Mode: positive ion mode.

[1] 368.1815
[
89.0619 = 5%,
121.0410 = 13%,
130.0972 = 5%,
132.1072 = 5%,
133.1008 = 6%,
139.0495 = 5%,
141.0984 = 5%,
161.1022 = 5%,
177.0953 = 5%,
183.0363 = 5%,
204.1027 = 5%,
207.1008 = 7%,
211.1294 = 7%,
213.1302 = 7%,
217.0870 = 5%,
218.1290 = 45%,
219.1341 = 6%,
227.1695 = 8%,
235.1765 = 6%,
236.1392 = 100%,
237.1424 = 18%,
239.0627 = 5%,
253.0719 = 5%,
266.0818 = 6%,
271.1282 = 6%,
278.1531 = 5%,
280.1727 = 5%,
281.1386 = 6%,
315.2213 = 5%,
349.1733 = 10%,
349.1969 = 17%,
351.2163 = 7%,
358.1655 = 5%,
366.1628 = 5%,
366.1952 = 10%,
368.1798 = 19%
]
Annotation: Tentative composition C17H26N3O6+. Eluted at 3.2 min.
Fragment ions: 368.1798 C17H26N3O6+ (precursor); 281.1386 C15H21O5+ (loss of C2H5N3O); 271.1282 C12H19N2O5+ (loss of C5H7NO); 253.0719 C12H13O6+ (loss of C5H13N3); 236.1392 C12H18N3O2+ (loss of C5H8O4); 218.1290 C12H16N3O+ (loss of C5H10O5); 217.0870 C13H13O3+ (loss of C4H13N3O3); 211.1294 C7H19N2O5+ (loss of C10H7NO); 207.1008 C12H15O3+ (loss of C5H11N3O3); 204.1027 C12H14NO2+ (loss of C5H12N2O4); 139.0495 C6H7N2O2+; 133.1008 C10H13+; 130.0972 C5H12N3O+

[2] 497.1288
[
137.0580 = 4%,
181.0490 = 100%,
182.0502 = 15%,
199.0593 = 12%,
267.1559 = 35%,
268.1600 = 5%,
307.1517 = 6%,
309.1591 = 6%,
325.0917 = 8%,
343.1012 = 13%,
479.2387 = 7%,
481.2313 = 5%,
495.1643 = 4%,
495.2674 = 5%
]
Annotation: Tentative composition C22H25O13+. A better scan would help confirm this. Eluted at 3.2 min.
Possible structures for C22H24O13 [M+H]+ (probability): COc1cc(C(=O)OCC2OC(Oc3ccc(O)c(C(=O)O)c3)C(O)C(O)C2O)cc(OC)c1O 9%; COc1cc(C(=O)OCC2OC(Oc3cc(C(=O)O)ccc3O)C(O)C(O)C2O)cc(OC)c1O 4%; none of these 87%
Fragment ions: 343.1012 C15H19O9+ (loss of C7H6O4); 325.0917 C15H17O8+ (loss of C7H8O5); 199.0593 C9H11O5+; 181.0490 C9H9O4+

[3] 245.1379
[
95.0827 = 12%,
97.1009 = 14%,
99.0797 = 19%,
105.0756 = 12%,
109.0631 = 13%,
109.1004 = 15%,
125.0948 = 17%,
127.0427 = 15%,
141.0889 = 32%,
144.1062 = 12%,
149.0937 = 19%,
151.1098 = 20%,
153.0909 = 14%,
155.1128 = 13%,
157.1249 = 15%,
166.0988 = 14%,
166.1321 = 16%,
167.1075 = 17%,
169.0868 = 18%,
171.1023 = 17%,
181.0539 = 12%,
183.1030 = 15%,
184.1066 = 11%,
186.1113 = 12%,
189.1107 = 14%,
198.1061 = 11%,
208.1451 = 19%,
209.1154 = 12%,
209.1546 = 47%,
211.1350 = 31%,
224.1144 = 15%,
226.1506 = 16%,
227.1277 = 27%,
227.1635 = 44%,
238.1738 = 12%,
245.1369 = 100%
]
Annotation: Tentative composition C12H21O5+. A better scan would help confirm this. Some main peaks are unassigned, so the spectrum may be mixed. Eluted at 3.1 min.

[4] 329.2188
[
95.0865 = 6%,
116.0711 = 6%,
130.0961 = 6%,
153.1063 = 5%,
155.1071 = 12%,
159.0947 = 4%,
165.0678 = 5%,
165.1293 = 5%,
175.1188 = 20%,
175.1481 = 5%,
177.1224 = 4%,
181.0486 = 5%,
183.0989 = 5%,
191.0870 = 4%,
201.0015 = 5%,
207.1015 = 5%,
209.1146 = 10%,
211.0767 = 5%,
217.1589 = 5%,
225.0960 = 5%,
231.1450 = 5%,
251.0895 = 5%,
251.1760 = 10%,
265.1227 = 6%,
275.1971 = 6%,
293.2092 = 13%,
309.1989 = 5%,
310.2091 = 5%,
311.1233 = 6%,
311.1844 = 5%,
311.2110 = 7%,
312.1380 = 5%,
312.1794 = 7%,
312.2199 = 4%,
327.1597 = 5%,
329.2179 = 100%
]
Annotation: Tentative composition C15H29N4O4+. A better scan would help confirm this. Eluted at 3.2 min.

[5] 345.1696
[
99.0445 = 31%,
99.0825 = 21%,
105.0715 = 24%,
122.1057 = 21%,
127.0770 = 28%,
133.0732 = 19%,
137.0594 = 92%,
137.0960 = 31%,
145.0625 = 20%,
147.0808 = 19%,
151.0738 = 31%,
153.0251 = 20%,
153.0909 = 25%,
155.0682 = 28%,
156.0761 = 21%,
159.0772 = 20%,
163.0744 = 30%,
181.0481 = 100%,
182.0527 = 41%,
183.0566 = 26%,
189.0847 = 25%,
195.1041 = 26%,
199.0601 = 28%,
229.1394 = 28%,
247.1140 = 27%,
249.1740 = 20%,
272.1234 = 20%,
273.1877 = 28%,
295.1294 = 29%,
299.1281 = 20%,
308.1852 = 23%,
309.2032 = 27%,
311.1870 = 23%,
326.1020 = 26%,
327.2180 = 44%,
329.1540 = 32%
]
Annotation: Ion formula C20H25O5+; adduct and structure open. A better scan would help confirm this. Some main peaks are unassigned, so the spectrum may be mixed. Eluted at 3.3 min.

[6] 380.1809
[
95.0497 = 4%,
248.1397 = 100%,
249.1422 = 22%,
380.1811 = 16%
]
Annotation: [M+H]+ of C18H25N3O6; best candidate, uncertain: CCCCCC(=O)Cc1cnc2ccn(C3OC(CO)C(O)C3O)c(=O)n12. Eluted at 3.3 min.
Possible structures for C18H25N3O6 [M+H]+ (probability): CCCCCC(=O)Cc1cnc2ccn(C3OC(CO)C(O)C3O)c(=O)n12 57%; none of these 43%
Fragment ions: 380.1811 C18H26N3O6+ (precursor); 248.1397 C13H18N3O2+ (loss of C5H8O4); 95.0497 C6H7O+

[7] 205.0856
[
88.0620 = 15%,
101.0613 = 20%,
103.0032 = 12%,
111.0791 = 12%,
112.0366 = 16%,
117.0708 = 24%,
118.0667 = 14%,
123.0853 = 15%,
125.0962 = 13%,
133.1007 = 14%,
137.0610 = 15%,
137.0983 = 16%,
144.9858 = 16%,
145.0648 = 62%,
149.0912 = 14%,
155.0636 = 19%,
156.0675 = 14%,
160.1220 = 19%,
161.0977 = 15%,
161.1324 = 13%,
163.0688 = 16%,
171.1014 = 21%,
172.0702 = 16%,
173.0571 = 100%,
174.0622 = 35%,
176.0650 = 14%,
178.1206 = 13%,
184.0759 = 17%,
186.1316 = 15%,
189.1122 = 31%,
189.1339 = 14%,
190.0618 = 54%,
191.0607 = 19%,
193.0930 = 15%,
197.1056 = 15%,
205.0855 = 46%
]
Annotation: Tentative composition C12H13O3+. Some main peaks are unassigned, so the spectrum may be mixed. Eluted at 3.3 min.

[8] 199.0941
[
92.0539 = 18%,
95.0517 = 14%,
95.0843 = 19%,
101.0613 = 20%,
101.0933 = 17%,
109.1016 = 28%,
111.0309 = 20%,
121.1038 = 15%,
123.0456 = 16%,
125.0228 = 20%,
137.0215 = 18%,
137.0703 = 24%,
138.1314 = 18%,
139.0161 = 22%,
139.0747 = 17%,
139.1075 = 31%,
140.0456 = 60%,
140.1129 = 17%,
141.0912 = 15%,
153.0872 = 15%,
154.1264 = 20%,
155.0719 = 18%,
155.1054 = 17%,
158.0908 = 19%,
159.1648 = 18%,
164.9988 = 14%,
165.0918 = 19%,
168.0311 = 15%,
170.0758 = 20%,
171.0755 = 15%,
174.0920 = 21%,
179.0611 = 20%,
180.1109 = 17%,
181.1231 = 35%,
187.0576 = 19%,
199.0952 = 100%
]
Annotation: Neutral losses: CH2O2 to 153.0872. No formula scored well. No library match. Eluted at 3.1 min.

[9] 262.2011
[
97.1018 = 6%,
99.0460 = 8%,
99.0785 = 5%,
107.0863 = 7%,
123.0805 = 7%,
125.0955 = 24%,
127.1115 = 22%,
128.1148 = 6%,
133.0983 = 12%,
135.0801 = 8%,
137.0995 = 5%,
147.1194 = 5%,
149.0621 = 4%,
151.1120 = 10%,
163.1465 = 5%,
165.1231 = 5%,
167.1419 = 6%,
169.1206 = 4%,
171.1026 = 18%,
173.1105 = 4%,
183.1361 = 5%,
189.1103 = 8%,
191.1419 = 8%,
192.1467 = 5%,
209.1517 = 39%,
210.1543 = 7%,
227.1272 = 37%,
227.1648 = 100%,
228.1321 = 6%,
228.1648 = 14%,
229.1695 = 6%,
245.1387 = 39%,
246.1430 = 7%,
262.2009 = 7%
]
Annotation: Tentative composition C13H28NO4+. A better scan would help confirm this. Eluted at 3.2 min.

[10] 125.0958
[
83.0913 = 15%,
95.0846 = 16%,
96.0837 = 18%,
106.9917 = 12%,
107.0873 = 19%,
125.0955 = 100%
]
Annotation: Tentative composition C8H13O+. Eluted at 3.1 min.

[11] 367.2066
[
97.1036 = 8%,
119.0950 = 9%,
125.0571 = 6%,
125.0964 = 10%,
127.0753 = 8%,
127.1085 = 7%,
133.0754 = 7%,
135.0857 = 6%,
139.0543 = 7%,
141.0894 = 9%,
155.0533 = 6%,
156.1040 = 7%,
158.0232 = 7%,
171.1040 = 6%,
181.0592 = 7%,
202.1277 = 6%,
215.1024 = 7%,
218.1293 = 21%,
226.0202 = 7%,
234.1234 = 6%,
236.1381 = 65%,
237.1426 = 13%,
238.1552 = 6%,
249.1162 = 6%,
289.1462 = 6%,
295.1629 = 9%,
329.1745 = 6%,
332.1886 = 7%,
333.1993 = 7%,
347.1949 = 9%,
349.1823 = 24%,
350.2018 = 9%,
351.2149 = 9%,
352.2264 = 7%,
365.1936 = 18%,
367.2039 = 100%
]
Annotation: Fragments with one fitting formula: 133.0754 C8H9N2+, 125.0964 C8H13O+. No formula scored well. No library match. Eluted at 3.1 min.

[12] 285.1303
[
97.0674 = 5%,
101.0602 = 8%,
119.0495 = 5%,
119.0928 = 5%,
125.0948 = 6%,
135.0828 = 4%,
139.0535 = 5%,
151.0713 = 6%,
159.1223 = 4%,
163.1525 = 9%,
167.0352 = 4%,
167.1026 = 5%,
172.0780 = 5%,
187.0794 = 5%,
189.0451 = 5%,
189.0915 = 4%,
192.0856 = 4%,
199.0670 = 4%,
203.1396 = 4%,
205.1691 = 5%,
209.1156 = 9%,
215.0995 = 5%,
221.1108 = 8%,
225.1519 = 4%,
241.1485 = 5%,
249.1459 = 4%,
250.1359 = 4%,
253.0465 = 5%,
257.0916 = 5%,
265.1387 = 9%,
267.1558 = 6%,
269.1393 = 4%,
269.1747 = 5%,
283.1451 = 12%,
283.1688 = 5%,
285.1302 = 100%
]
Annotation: Tentative composition C12H22NaO6+. This ion alone may not settle the call. Eluted at 3.3 min.

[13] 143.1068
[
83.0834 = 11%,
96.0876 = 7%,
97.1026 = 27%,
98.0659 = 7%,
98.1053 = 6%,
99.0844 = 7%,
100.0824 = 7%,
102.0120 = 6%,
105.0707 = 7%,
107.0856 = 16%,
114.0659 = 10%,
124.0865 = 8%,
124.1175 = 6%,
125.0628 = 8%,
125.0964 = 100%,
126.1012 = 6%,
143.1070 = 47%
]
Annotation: C8H15O2+; most likely C8H14O2 as [M+H]+. No structure assigned. A better scan would help confirm this. Eluted at 3.1 min.
Possible structures for C8H14O2 [M+H]+ (probability): gamma-Octanolactone, CCCCC1CCC(=O)O1 9%; 3,6-Octanedione, CCC(=O)CCC(=O)CC 4%; 6-methylheptane-2,5-dione, CC(=O)CCC(=O)C(C)C 3%; 3-methylheptane-2,6-dione, CC(=O)CCC(C)C(C)=O 3%; 2,5-Octanedione, CCCC(=O)CCC(C)=O 3%; none of these 78%
Fragment ions: 143.1070 C8H15O2+ (precursor); 125.0964 C8H13O+ (loss of H2O); 107.0856 C8H11+ (loss of 2 H2O)

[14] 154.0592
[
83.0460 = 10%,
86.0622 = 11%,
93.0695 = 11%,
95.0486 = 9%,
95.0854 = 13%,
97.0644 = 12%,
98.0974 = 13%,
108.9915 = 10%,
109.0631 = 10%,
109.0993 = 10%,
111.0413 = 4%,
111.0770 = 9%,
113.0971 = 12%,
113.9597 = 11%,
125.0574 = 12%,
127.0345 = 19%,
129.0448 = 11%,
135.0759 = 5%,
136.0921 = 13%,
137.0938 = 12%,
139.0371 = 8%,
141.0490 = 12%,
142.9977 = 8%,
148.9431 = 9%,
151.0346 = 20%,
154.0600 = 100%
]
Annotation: No formula scored well. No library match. Eluted at 3.1 min.

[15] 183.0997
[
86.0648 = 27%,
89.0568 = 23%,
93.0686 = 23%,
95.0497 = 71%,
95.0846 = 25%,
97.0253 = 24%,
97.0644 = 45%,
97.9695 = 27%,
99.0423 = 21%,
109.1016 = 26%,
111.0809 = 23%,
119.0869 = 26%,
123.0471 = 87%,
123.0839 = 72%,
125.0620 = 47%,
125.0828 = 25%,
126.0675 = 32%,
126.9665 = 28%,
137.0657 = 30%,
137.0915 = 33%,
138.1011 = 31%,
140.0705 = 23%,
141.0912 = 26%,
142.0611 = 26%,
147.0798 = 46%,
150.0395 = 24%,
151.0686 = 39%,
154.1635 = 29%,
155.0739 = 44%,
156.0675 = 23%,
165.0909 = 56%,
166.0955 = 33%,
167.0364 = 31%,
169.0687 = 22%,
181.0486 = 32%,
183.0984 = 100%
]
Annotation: Tentative composition C6H11N6O+. A better scan would help confirm this. Some main peaks are unassigned, so the spectrum may be mixed. Eluted at 3.1 min.

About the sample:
Source: Homo sapiens
Instrument: maXis
Preparation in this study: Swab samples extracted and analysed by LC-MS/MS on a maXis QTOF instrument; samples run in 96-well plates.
Sample metadata: material: skin of right hand
Study: Amazon skin and environmental samples
